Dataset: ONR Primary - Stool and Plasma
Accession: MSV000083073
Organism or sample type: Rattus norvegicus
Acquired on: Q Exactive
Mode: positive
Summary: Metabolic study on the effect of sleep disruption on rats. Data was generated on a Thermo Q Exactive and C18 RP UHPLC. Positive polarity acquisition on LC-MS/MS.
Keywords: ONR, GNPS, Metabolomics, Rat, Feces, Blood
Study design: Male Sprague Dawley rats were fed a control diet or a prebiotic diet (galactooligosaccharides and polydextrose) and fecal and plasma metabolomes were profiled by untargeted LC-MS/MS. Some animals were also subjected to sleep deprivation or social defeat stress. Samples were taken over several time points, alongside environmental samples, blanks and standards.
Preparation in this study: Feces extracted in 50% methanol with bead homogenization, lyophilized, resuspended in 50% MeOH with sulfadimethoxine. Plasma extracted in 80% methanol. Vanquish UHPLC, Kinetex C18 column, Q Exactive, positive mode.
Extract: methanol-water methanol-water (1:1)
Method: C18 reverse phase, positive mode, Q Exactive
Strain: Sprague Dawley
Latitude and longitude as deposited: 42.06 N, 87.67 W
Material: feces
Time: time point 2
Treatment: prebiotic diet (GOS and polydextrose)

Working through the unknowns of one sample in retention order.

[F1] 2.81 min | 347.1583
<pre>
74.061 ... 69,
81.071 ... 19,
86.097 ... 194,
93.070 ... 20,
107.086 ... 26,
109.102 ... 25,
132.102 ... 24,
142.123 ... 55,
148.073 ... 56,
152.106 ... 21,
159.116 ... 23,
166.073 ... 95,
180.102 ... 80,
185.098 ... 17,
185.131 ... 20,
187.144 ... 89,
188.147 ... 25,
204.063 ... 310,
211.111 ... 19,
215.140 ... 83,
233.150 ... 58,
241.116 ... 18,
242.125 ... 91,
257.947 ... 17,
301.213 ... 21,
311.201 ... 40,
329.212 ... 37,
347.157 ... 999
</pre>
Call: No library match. No formula scored well. Small ions: 166.073 C6H8N5O+, 142.123 C8H16NO+, 132.102 C6H14NO2+, 109.102 C8H13+, 107.086 C8H11+, 93.070 C7H9+, 86.097 C5H12N+, 74.061 C3H8NO+.

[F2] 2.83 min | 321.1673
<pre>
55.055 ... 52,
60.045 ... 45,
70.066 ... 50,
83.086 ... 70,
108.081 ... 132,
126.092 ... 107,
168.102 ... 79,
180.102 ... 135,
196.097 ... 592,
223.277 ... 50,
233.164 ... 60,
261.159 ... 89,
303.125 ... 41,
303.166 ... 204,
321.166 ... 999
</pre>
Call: Ion formula probably C16H26NaO5+. This ion alone may not settle the call. Much of the strong signal is not assigned to this ion.

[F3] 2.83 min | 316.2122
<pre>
51.984 ... 52,
52.076 ... 47,
70.066 ... 63 C4H8N+,
81.070 ... 92 C6H9+,
84.081 ... 323 C5H10N+,
86.097 ... 121 C5H12N+,
100.076 ... 100 C5H10NO+,
101.060 ... 98 C5H9O2+,
109.101 ... 65 C8H13+,
112.076 ... 367 C6H10NO+,
126.092 ... 115 C7H12NO+,
130.086 ... 999 C6H12NO2+,
131.086 ... 70 C10H11+,
133.102 ... 79,
149.097 ... 75 C10H13O+,
157.102 ... 76 C12H13+,
157.134 ... 72,
223.149 ... 75,
299.139 ... 96,
316.211 ... 560 precursor
</pre>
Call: Ion formula probably C16H30NO5+.

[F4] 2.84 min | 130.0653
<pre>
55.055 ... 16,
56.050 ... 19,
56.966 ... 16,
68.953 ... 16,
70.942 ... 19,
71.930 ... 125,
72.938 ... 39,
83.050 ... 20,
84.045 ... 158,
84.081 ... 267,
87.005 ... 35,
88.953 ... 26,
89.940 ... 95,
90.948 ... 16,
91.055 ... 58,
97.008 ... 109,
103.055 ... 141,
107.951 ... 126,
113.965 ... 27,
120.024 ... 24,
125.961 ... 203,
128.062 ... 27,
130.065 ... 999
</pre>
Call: Ion formula probably C9H8N+. This scan alone may not settle the call.

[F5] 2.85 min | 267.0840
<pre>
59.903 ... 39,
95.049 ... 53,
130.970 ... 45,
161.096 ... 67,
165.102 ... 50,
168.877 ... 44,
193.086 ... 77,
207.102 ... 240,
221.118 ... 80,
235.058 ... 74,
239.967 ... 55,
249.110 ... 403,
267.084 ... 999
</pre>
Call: Ion formula probably C11H16NaO6+. This ion alone may not settle the call.

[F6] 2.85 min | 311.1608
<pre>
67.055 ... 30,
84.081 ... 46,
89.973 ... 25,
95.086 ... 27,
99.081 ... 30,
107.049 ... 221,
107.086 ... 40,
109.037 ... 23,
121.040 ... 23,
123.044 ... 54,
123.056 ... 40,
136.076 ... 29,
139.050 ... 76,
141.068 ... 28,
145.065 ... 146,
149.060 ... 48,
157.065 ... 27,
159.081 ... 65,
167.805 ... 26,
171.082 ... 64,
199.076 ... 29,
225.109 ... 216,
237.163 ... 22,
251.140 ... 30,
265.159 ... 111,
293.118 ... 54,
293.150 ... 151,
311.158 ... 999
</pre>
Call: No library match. No formula scored well. Mass differences fit H2O to 293.150, C2H4O2 to 251.140. Small ions: 139.050 C6H7N2O2+, 136.076 C8H10NO+, 123.056 C6H7N2O+, 123.044 C7H7O2+, 107.086 C8H11+, 107.049 C7H7O+, 99.081 C6H11O+, 95.086 C7H11+, 84.081 C5H10N+.

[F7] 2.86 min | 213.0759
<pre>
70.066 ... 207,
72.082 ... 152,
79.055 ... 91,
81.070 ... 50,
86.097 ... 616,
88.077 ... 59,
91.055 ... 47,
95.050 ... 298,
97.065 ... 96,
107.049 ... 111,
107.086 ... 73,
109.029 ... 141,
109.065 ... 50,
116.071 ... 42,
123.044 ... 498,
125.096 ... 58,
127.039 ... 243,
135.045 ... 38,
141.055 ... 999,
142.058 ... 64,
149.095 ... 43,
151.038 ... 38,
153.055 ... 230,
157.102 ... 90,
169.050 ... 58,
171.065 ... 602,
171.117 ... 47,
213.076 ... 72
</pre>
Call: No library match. No formula scored well. Mass differences fit C2H2O to 171.065, C2H4O2 to 153.055. Small ions: 153.055 C8H9O3+, 141.055 C7H9O3+, 127.039 C6H7O3+, 125.096 C8H13O+, 123.044 C7H7O2+, 109.029 C6H5O2+, 107.086 C8H11+, 107.049 C7H7O+, 97.065 C6H9O+, 95.050 C6H7O+, 79.055 C6H7+, 70.066 C4H8N+.

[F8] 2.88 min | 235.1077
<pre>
81.071 ... 84 C6H9+,
87.888 ... 47,
95.085 ... 46 C7H11+,
104.051 ... 56,
109.065 ... 60 C7H9O+,
121.102 ... 72 C9H13+,
135.081 ... 93 C9H11O+,
147.092 ... 173 C9H11N2+ (C3H4O3 lost),
147.117 ... 81 C11H15+ (CN2O3 lost),
161.132 ... 61,
175.112 ... 105,
175.147 ... 69,
189.103 ... 117 C11H13N2O+ (CH2O2 lost),
189.127 ... 120,
191.081 ... 634 C10H11N2O2+ (C2H4O lost),
217.097 ... 842 C12H13N2O2+ (H2O lost),
217.119 ... 86,
218.100 ... 68,
235.109 ... 999 precursor
</pre>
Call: Tentatively 4-(2-hydroxyethyl)-6,7-dimethyl-1H-quinoxaline-2,3-dione, Cc1cc2[nH]c(=O)c(=O)n(CCO)c2cc1C (C12H14N2O3, [M+H]+).
Ranked candidates for C12H14N2O3 [M+H]+: 4-(2-hydroxyethyl)-6,7-dimethyl-1H-quinoxaline-2,3-dione, Cc1cc2[nH]c(=O)c(=O)n(CCO)c2cc1C, p=52% | not listed, p=48%

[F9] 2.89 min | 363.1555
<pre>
108.081 ... 27,
122.097 ... 39,
124.076 ... 36,
136.076 ... 61 C8H10NO+,
152.071 ... 490 C8H10NO2+,
153.074 ... 26,
166.086 ... 462 C9H12NO2+,
168.066 ... 39,
194.081 ... 999 C10H12NO3+,
195.084 ... 58,
196.096 ... 23,
257.128 ... 23,
275.139 ... 87 C15H19N2O3+ (C3H4O3 lost),
303.133 ... 92,
317.149 ... 54 C17H21N2O4+ (CH2O2 lost),
335.161 ... 40,
345.143 ... 84
</pre>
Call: Ion formula probably C18H23N2O6+.

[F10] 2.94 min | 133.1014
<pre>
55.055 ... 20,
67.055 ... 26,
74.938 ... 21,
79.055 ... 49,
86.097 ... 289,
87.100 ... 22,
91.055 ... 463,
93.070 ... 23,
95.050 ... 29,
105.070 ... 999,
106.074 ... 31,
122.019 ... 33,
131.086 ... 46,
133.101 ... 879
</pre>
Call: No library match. No formula scored well. Mass differences fit C2H4 to 105.070, C3H6 to 91.055. Small ions: 105.070 C8H9+, 91.055 C7H7+.

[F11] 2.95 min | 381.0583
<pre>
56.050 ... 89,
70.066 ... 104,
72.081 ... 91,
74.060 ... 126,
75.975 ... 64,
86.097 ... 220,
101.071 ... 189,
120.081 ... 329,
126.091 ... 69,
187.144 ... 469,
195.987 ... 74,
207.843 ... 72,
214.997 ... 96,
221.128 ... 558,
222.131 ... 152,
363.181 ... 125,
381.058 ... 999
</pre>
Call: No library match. No formula scored well. Small ions: 126.091 C7H12NO+, 120.081 C8H10N+, 101.071 C4H9N2O+, 86.097 C5H12N+, 74.060 C3H8NO+, 72.081 C4H10N+.

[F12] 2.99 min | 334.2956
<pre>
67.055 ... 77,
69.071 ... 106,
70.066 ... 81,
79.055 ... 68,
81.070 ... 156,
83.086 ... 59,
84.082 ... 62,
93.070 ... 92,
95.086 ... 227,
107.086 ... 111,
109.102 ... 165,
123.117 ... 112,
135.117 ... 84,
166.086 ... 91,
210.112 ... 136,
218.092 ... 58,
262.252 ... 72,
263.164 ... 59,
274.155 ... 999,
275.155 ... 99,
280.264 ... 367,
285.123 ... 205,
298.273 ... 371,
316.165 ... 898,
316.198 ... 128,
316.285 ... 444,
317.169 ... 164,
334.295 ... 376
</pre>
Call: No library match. No formula scored well. Mass differences fit H2O to 316.285, 3 H2O to 280.264. Small ions: 123.117 C9H15+, 109.102 C8H13+, 107.086 C8H11+, 95.086 C7H11+, 93.070 C7H9+, 83.086 C6H11+, 81.070 C6H9+, 79.055 C6H7+, 70.066 C4H8N+.

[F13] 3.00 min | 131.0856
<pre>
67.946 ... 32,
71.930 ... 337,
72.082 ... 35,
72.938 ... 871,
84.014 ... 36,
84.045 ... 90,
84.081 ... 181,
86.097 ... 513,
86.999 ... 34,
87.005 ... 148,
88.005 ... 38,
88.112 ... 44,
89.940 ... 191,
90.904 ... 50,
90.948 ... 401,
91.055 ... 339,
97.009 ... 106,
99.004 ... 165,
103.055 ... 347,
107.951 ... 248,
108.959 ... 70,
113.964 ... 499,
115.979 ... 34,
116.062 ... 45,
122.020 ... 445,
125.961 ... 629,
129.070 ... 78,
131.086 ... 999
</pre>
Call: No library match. No formula scored well. Mass differences fit C2H4 to 103.055. Small ions: 129.070 C10H9+, 103.055 C8H7+, 91.055 C7H7+.

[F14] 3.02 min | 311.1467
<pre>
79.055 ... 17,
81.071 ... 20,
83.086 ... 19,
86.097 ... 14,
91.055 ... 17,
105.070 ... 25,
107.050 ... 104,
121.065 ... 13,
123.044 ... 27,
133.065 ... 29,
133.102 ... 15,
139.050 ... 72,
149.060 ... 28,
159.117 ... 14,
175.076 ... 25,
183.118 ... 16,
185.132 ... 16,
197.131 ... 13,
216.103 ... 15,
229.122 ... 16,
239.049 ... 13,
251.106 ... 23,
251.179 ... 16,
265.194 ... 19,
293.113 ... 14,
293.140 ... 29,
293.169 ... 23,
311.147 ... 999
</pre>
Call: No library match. No formula scored well. Small ions: 159.117 C12H15+, 139.050 C6H7N2O2+, 133.102 C10H13+, 121.065 C8H9O+, 107.050 C7H7O+, 105.070 C8H9+, 86.097 C5H12N+, 83.086 C6H11+, 79.055 C6H7+.

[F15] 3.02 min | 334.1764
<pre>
67.055 ... 19,
69.071 ... 24,
81.070 ... 37 C6H9+,
83.086 ... 19,
93.070 ... 21,
95.086 ... 46 C7H11+,
107.086 ... 26,
109.102 ... 30 C8H13+,
123.117 ... 22,
135.117 ... 20,
147.117 ... 19,
194.081 ... 31 C10H12NO3+,
210.114 ... 20,
218.092 ... 34 C11H12N3O2+,
251.178 ... 15,
269.189 ... 20,
274.155 ... 592 C15H20N3O2+ (C2H4O2 lost),
275.159 ... 43,
280.263 ... 66,
285.124 ... 27,
288.169 ... 40,
290.324 ... 15,
298.275 ... 65,
315.197 ... 29,
316.165 ... 703 C17H22N3O3+ (H2O lost),
316.285 ... 59,
317.170 ... 82,
334.176 ... 999 precursor
</pre>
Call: Ion formula probably C17H24N3O4+.

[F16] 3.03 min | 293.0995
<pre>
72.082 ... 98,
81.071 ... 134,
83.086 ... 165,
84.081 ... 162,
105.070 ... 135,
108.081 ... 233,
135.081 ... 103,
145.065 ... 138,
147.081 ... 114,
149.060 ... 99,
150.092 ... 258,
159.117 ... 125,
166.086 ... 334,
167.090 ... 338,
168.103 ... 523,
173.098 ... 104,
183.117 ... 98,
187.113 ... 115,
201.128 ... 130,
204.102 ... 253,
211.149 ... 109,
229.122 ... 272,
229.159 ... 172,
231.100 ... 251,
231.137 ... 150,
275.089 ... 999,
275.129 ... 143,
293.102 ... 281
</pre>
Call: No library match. No formula scored well. Mass differences fit H2O to 275.089. Small ions: 150.092 C9H12NO+, 135.081 C9H11O+, 108.081 C7H10N+, 105.070 C8H9+, 84.081 C5H10N+.

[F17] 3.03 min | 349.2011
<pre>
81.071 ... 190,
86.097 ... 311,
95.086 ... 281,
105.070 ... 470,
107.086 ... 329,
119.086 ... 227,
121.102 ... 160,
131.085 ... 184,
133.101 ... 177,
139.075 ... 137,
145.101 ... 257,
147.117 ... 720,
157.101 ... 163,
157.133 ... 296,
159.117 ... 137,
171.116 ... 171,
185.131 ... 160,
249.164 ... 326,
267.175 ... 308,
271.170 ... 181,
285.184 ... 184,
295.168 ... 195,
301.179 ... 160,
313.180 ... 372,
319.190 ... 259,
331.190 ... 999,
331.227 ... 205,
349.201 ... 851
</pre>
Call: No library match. No formula scored well. Mass differences fit H2O to 331.190, 2 H2O to 313.180. Small ions: 159.117 C12H15+, 157.133 C8H17N2O+, 157.101 C12H13+, 147.117 C11H15+, 145.101 C11H13+, 133.101 C10H13+, 131.085 C10H11+, 121.102 C9H13+, 119.086 C9H11+, 107.086 C8H11+, 105.070 C8H9+, 95.086 C7H11+, 86.097 C5H12N+.

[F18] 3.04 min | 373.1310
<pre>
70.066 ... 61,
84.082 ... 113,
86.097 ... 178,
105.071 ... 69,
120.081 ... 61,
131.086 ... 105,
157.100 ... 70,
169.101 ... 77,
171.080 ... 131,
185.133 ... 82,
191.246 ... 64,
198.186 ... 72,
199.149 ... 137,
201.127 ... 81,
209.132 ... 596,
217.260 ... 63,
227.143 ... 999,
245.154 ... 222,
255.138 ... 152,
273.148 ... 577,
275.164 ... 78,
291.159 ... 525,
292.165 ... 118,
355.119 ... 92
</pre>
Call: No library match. Formula candidates: C20H22ClN2O3+, score 0.17. Small ions: 171.080 C12H11O+, 169.101 C13H13+, 131.086 C10H11+, 120.081 C8H10N+, 86.097 C5H12N+.

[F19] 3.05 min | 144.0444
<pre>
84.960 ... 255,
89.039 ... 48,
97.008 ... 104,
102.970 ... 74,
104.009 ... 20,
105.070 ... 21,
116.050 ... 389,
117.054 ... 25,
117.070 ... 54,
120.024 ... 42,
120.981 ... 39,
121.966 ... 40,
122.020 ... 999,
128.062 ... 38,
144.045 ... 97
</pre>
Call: The ion is C9H6NO+. Much of the strong signal is not assigned to this ion.
